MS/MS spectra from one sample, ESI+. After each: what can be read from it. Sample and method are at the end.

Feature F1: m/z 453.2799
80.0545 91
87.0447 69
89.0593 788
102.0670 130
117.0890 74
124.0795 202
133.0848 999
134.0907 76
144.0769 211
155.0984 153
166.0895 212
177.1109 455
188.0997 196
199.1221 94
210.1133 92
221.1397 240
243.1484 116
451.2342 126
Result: Low-mass fragments fit 89.0593 C4H9O2+, 87.0447 C4H7O2+. Often a marker: 89.0593 (polyethylene glycol unit); isomers are possible. No confident formula. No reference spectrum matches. Elutes at 221 s.

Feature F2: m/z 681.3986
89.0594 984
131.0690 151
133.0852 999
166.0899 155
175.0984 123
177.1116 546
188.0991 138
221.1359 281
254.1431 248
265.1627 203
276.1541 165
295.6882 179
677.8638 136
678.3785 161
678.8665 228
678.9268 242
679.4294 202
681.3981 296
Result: Low-mass fragments fit 89.0594 C4H9O2+. Often a marker: 89.0594 (polyethylene glycol unit); isomers are possible. No confident formula. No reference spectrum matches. Elutes at 221 s.

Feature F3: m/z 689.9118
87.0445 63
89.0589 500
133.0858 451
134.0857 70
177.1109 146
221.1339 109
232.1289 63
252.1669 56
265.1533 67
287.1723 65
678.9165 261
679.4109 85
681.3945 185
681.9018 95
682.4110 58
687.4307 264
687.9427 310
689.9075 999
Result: Low-mass fragments fit 133.0858 C6H13O3+, 89.0589 C4H9O2+, 87.0445 C4H7O2+. Often a marker: 133.0858 (polyethylene glycol unit), 89.0589 (polyethylene glycol unit); isomers are possible. No confident formula. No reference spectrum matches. Elutes at 222 s.

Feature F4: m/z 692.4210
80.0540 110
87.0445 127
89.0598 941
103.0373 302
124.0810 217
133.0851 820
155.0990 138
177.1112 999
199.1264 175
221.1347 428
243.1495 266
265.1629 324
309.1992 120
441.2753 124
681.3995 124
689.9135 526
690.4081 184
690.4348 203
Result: Ion formula probably C34H62NO13+. This scan alone may not settle the call. (p = 0.80). Elutes at 223 s.
Assigned peaks: 87.0445 C4H7O2+; 89.0598 C4H9O2+; 103.0373 C4H7O3+; 133.0851 C6H13O3+; 177.1112 C8H17O4+; 265.1629 C12H25O6+

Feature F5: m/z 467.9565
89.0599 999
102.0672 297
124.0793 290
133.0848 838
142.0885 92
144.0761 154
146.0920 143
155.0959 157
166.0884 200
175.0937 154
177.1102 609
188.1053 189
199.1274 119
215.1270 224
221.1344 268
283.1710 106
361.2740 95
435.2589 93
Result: Low-mass fragments fit 89.0599 C4H9O2+. Often a marker: 89.0599 (polyethylene glycol unit); isomers are possible. No confident formula. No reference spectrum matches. Elutes at 223 s.

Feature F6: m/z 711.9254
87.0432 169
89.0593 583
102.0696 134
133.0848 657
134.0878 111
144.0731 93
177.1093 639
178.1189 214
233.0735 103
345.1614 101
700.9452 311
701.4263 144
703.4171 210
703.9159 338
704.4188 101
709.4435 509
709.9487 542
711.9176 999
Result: Low-mass fragments fit 89.0593 C4H9O2+, 87.0432 C4H7O2+. Often a marker: 89.0593 (polyethylene glycol unit); isomers are possible. No confident formula. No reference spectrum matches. Elutes at 223 s.

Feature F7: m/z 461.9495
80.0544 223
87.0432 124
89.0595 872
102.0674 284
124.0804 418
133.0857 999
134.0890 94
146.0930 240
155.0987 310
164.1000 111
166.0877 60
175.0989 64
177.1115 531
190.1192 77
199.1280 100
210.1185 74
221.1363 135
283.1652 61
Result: Low-mass fragments fit 133.0857 C6H13O3+, 89.0595 C4H9O2+, 87.0432 C4H7O2+. Often a marker: 133.0857 (polyethylene glycol unit), 89.0595 (polyethylene glycol unit); isomers are possible. No confident formula. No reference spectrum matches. Elutes at 223 s.

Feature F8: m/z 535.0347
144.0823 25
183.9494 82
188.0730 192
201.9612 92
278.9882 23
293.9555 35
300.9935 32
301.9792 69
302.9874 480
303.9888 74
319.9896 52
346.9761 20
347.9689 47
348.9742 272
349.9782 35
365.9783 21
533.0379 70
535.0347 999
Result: Tentative formulas, best first: C14H21N2O16P2+ (score 0.09, explains 92%). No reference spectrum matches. Elutes at 224 s.

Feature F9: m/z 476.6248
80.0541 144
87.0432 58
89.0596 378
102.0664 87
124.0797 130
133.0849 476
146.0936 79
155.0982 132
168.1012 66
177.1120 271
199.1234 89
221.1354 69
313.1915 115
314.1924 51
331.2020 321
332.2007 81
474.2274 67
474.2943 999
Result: Low-mass fragments fit 89.0596 C4H9O2+, 87.0432 C4H7O2+. Often a marker: 89.0596 (polyethylene glycol unit); isomers are possible. No confident formula. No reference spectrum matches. Elutes at 225 s.

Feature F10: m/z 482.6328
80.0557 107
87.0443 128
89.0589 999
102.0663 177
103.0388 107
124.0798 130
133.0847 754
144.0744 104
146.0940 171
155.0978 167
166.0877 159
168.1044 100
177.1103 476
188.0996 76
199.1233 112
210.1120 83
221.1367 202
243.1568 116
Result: Low-mass fragments fit 103.0388 C4H7O3+, 89.0589 C4H9O2+, 87.0443 C4H7O2+. Often a marker: 89.0589 (polyethylene glycol unit); isomers are possible. No confident formula. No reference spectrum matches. Elutes at 225 s.

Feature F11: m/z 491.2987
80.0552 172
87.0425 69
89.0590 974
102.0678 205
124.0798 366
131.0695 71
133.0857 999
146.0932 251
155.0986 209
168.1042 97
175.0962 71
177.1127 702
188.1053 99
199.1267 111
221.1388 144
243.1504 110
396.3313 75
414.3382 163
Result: Ion formula probably C28H43O7+. This scan alone may not settle the call. (p = 0.76). Elutes at 226 s.
Assigned peaks: 87.0425 C4H7O2+; 131.0695 C6H11O3+; 175.0962 C8H15O4+

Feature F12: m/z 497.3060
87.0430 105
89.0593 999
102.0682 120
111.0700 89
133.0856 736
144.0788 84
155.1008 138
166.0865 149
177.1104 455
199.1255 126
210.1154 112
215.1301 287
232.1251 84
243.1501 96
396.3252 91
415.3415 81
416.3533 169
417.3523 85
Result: Ion formula probably C27H45O8+. This scan alone may not settle the call. (p = 0.66). Elutes at 226 s.
Assigned peaks: 87.0430 C4H7O2+

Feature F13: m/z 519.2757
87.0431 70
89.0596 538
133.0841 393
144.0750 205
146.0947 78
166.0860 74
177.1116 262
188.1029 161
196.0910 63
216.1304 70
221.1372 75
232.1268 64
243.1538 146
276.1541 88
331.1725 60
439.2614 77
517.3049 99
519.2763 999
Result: Ion formula probably C25H43O11+. This scan alone may not settle the call. (p = 0.81). Elutes at 227 s.
Assigned peaks: 87.0431 C4H7O2+; 89.0596 C4H9O2+; 133.0841 C6H13O3+; 177.1116 C8H17O4+; 221.1372 C10H21O5+; 331.1725 C16H27O7+ loss of C9H16O4; 519.2763 C25H43O11+ (precursor)
Structure candidates for C25H42O11 [M+H]+, most likely first: 0.15 O=Cc1ccc(OCCOCCOCCOCCOCCOCCOCCOCCOCCO)cc1; 0.85 none of these

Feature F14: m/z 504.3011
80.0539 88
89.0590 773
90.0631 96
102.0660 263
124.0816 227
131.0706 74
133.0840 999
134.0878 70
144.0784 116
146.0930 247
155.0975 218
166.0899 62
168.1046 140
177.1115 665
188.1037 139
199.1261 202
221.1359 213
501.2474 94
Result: Composition C21H46NO12+; not identified further. This scan alone may not settle the call. (p = 0.91). Elutes at 227 s.
Assigned peaks: 89.0590 C4H9O2+; 131.0706 C6H11O3+; 133.0840 C6H13O3+; 177.1115 C8H17O4+; 221.1359 C10H21O5+

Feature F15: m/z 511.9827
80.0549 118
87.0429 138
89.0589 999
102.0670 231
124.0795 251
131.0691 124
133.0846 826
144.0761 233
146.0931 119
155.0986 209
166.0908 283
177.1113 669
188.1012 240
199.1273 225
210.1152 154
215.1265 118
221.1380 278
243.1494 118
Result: Low-mass fragments fit 89.0589 C4H9O2+, 87.0429 C4H7O2+. Often a marker: 89.0589 (polyethylene glycol unit); isomers are possible. No confident formula. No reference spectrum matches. Elutes at 227 s.

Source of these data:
Organism: Homo sapiens
Mass spectrometer: maXis
Study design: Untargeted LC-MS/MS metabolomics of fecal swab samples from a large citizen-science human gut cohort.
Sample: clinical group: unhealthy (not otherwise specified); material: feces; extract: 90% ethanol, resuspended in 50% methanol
Data set: AmericanGut3K dataset
Tags: Fecal
